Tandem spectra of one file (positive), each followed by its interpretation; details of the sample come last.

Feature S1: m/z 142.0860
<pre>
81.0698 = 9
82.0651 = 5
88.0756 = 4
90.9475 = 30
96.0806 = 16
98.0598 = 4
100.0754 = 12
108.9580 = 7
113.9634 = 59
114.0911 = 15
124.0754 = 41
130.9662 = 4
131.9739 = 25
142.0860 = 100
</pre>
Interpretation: Ion formula C7H12NO2+; adduct and structure open. RT 33 s.

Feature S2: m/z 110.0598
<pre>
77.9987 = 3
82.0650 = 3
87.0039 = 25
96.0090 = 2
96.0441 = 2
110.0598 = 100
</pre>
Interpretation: Tentative composition C6H8NO+. RT 31 s.

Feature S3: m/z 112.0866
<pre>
78.0339 = 1
83.0602 = 1 "C4H7N2+ loss of CH3N"
84.0556 = 5 "C3H6N3+ loss of C2H4"
84.0806 = 2
95.0602 = 31 "C5H7N2+ loss of NH3"
96.0441 = 9
112.0867 = 100 "precursor"
</pre>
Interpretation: [M+H]+ of C5H9N3, probably Histamine, NCCc1c[nH]cn1. (p = 0.81). RT 20 s.
Candidates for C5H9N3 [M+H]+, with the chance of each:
- Histamine, NCCc1c[nH]cn1 0.81
- none of these 0.19

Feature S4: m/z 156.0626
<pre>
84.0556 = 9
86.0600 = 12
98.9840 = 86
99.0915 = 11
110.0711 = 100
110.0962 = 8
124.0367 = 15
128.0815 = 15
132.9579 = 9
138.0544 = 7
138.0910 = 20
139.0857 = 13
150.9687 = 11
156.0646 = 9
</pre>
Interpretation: Tentative composition C5H11NNaO3+. Another ion of the same compound would help confirm this. RT 23 s.

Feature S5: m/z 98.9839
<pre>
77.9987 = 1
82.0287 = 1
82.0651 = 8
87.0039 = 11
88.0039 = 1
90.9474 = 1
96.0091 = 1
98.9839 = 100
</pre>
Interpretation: No formula scored well. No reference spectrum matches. RT 26 s.

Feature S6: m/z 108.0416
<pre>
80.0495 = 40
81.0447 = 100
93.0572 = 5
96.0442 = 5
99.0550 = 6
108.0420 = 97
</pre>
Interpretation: No formula scored well. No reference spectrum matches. RT 21 s.

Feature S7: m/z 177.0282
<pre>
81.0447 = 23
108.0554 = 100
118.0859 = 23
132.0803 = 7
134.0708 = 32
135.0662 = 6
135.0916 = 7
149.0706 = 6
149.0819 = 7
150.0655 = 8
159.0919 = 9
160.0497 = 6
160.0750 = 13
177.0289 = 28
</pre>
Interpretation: Ion formula C4H11NaO4P+; adduct and structure open. Another ion of the same compound would help confirm this. RT 24 s.

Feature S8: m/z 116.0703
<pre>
75.0261 = 5
81.0698 = 11
84.0443 = 63 "C4H6NO+ loss of CH4O"
88.0471 = 3
88.0755 = 37 "C4H10NO+ loss of CO"
93.0364 = 16
98.0599 = 25 "C5H8NO+ loss of H2O"
98.0708 = 12
98.0961 = 8
99.0438 = 27 "C5H7O2+ loss of NH3"
116.0703 = 100 "precursor"
</pre>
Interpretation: C5H10NO2+; most likely C5H9NO2 as [M+H]+. No structure assigned. (p = 0.80). RT 27 s.

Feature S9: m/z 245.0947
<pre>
86.0963 = 5 "C5H12N+"
125.0706 = 14 "C6H9N2O+"
132.0651 = 8 "C5H10NO3+"
181.0966 = 100 "C9H13N2O2+ loss of CH4OS"
245.0948 = 11 "precursor"
</pre>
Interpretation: Tentatively Cyclo(L-Pro-OMet), C[S+]([O-])CCC1NC(=O)C2CCCN2C1=O or a related isomer (C10H16N2O3S, [M+H]+). Likely class: Carboxylic acids and derivatives. (p = 0.61). RT 26 s.
Candidates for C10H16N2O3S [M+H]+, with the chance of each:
- Cyclo(L-Pro-OMet), C[S+]([O-])CCC1NC(=O)C2CCCN2C1=O 0.61
- none of these 0.39

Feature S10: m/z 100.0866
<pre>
82.0287 = 2
82.0651 = 9
83.0126 = 5
83.0603 = 43 "C4H7N2+ loss of NH3"
83.0854 = 7
89.0016 = 2
100.0866 = 100 "precursor"
</pre>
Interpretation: C4H10N3+; most likely C4H9N3 as [M+H]+. No structure assigned. A better scan would help confirm this. (p = 0.74). RT 25 s.

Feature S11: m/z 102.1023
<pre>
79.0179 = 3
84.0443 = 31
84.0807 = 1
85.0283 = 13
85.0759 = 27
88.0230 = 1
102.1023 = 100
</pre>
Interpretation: C4H12N3+; most likely C4H11N3 as [M+H]+. No structure assigned. RT 26 s.

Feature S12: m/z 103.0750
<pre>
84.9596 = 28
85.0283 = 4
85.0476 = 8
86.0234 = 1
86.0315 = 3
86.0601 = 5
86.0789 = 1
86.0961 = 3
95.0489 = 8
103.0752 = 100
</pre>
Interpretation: Tentative composition C5H11O2+. RT 30 s.

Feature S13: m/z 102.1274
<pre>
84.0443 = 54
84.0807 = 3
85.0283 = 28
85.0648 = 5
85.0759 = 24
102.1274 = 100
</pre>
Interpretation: Tentative composition C6H16N+. RT 22 s.

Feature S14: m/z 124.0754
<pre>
79.0542 = 1 "C6H7+ loss of CH3NO"
80.0494 = 1 "C5H6N+ loss of C2H4O"
81.0573 = 1
82.0651 = 2 "C5H8N+ loss of C2H2O"
83.0603 = 1
96.0441 = 2 "C5H6NO+ loss of C2H4"
96.0555 = 1
96.0805 = 3 "C6H10N+ loss of CO"
106.0649 = 2 "C7H8N+ loss of H2O"
107.0492 = 1 "C7H7O+ loss of NH3"
107.0601 = 4
109.0520 = 2 "C6H7NO+•"
112.0390 = 1
124.0757 = 100 "precursor"
</pre>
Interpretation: C7H10NO+; most likely C7H9NO as [M+H]+. No structure assigned. (p = 0.86). RT 28 s.

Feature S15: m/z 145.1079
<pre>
86.0599 = 100 "C4H8NO+ from *CCCC(N)=O"
128.0814 = 29 "C5H10N3O+ loss of NH3"
145.1078 = 23 "precursor"
</pre>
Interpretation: [M+H]+ of C5H12N4O, probably 4-guanidinobutanamide, NC(=O)CCCN=C(N)N. Likely class: Carboxylic acids and derivatives. (p = 0.86). RT 18 s.
Candidates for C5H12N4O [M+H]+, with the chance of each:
- 4-guanidinobutanamide, NC(=O)CCCN=C(N)N 0.86
- 4-(hydrazinylmethylideneamino)butanamide, NN=CNCCCC(N)=O 0.04
- none of these 0.10

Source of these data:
Sample origin: Homo sapiens
Instrument: Q Exactive
Method: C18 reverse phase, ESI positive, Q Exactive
Material: tooth powder
Extract: methanol-water (1:1)
Clinical group: no disease reported
Title: phase2 1000 teeth
Repository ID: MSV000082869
